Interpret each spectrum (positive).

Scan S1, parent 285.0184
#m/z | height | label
92.051 | 0.09 | 
94.065 | 0.06 | C6H8N+
108.045 | 0.19 | C6H6NO+
109.041 | 0.06 | 
113.057 | 0.09 | 
132.013 | 0.07 | 
156.012 | 0.74 | C6H6NO2S+
157.019 | 0.12 | C4H5N4OS+
219.052 | 0.06 | 
285.020 | 1.00 | C10H10ClN4O2S+ (precursor)
-> Likely Sulfachloropyridazine, Nc1ccc(S(=O)(=O)Nc2ccc(Cl)nn2)cc1 or a close isomer (C10H9ClN4O2S, [M+H]+). Class: Benzene and substituted derivatives. Confidence 0.83. Observed at 165 s.
Candidates for C10H9ClN4O2S [M+H]+, with the chance of each: Sulfachloropyridazine, Nc1ccc(S(=O)(=O)Nc2ccc(Cl)nn2)cc1 33%; Sulfaclozine, Nc1ccc(S(=O)(=O)Nc2cncc(Cl)n2)cc1 23%; sulfachlorpyrazine, Nc1ccc(S(=O)(=O)Nc2cnc(Cl)cn2)cc1 3%; none of these 41%

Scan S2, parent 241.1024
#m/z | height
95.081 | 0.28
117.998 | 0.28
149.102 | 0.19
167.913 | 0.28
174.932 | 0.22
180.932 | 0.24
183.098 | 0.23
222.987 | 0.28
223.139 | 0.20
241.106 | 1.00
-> Ion formula probably C10H18NaO5+. Another ion of the same compound would help confirm this. Observed at 168 s.

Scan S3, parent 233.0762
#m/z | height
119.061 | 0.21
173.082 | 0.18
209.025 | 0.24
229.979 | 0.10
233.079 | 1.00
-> Ion formula probably C11H14NaO4+. Another ion of the same compound would help confirm this. Observed at 190 s.

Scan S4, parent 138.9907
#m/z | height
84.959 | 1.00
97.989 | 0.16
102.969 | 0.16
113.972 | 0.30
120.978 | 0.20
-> Probably not a sample metabolite as such: calcium adduct ion, CaCH7O5+. This scan alone may not settle the call. Confidence 0.75. Observed at 154 s.

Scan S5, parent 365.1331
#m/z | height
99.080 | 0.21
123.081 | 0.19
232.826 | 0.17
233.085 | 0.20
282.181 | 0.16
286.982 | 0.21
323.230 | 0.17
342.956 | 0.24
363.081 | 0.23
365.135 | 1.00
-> Ion formula probably C20H22NaO5+. Another ion of the same compound would help confirm this. Observed at 130 s.

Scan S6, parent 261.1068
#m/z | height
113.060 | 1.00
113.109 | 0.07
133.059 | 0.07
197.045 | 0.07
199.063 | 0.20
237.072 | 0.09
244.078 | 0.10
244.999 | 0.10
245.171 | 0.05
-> Small ions: 113.109 C6H13N2+. Ranked ion formulas (unconfirmed): C11H13N6O2+ 0.09. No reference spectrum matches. Observed at 182 s.

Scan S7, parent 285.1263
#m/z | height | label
113.060 | 1.00 | C6H9O2+
116.120 | 0.21 | 
169.087 | 0.22 | C9H13O3+
205.113 | 0.05 | 
260.920 | 0.23 | 
263.087 | 0.14 | 
266.990 | 0.12 | 
268.081 | 0.12 | 
-> [M+H]+ of C13H20N2O3S; best candidate, uncertain: Articaine, CCCNC(C)C(=O)Nc1c(C)csc1C(=O)OC. This scan alone may not settle the call. Confidence 0.56. Observed at 156 s.
Candidates for C13H20N2O3S [M+H]+, with the chance of each: Articaine, CCCNC(C)C(=O)Nc1c(C)csc1C(=O)OC 56%; none of these 44%

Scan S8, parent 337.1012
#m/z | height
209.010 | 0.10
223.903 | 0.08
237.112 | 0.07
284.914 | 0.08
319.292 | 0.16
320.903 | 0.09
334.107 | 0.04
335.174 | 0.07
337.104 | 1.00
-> Ion formula probably C18H18NaO5+. Another ion of the same compound would help confirm this. Observed at 152 s.

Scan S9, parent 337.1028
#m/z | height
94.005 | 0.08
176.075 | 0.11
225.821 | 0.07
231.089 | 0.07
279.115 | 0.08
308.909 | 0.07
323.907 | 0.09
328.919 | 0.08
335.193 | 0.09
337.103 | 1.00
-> Ion formula probably C18H18NaO5+. Another ion of the same compound would help confirm this. Observed at 186 s.

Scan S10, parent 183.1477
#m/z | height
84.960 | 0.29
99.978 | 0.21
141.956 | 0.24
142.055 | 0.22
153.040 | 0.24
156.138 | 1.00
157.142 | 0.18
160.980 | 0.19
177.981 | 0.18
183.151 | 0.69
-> The ion is C10H19N2O+. This scan alone may not settle the call. Observed at 195 s.

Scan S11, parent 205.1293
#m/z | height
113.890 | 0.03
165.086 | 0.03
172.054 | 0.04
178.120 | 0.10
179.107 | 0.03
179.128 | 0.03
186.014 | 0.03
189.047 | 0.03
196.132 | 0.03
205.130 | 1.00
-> Ion formula probably C10H18N2NaO+. This scan alone may not settle the call. Observed at 195 s.

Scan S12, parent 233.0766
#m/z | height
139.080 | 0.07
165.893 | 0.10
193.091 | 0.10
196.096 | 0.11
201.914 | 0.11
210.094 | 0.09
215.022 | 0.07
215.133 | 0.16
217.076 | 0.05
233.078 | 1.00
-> Ion formula probably C11H14NaO4+. Another ion of the same compound would help confirm this. Observed at 156 s.

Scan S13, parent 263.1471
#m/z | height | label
89.061 | 0.23 | C4H9O2+
105.032 | 0.18 | C7H5O+
113.060 | 1.00 | C6H9O2+
113.111 | 0.17 | 
172.899 | 0.09 | 
213.913 | 0.15 | 
229.906 | 0.17 | 
235.083 | 0.18 | 
245.077 | 0.15 | 
251.946 | 0.11 | 
-> Probably MG 9:1;O2, C12H22O6, as [M+H]+. This scan alone may not settle the call. Confidence 0.77. Observed at 183 s.

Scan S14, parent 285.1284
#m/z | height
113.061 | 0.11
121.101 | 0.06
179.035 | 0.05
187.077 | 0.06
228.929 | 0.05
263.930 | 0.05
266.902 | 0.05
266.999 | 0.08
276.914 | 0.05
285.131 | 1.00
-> Ion formula probably C12H22NaO6+. Another ion of the same compound would help confirm this. Observed at 181 s.

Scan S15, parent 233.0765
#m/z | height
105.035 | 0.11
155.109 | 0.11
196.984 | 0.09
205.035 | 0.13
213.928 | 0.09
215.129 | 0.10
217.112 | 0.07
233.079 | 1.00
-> Ion formula probably C11H14NaO4+. Another ion of the same compound would help confirm this. Observed at 123 s.

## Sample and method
Sample origin: Homo sapiens
MS platform: maXis
Preparation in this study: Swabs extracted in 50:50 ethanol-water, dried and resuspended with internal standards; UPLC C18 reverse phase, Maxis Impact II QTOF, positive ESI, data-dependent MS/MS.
Time: Week 4
Material: skin swab, upper back
Clinical group: healthy
Method: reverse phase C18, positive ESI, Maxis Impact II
Data set: Lululemon clothes study
